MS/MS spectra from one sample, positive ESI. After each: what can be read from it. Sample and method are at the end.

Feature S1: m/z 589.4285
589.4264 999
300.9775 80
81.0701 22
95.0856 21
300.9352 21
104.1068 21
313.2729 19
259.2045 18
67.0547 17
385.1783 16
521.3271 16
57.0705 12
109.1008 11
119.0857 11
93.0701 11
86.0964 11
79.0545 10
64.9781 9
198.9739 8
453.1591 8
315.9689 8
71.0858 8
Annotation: Low-mass fragments fit 104.1068 C5H14NO+, 95.0856 C7H11+, 81.0701 C6H9+. tR 583 s. CE 40.

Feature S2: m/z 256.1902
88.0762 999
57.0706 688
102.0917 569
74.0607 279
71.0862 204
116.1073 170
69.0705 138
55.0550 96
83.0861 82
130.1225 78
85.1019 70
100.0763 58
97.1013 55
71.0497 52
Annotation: Best ion formula, uncertain: C14H26NO3+. The spectrum may be mixed. tR 583 s. CE 40.

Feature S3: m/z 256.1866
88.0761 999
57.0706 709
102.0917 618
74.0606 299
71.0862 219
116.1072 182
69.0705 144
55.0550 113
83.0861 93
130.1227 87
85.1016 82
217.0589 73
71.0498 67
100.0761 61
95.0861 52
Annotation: Low-mass fragments fit 116.1072 C6H14NO+, 71.0862 C5H11+, 57.0706 C4H9+. The spectrum may be mixed. tR 582 s. CE 40.

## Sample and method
Organism or sample type: Triticum aestivum
Mass spectrometer: Thermo Q Exactive HF-X Orbitrap
Material: grain
Extract: 80% methanol
Method: positive polarity, C18
Strain: Zhengmai 7698
Sample metadata: sample source: wheat grains; cultivar: ZM7698
Dataset: Comparative untargeted metabolomics analysis the wheat grains in cultivars zhengmai 7698 and zhoumai 22
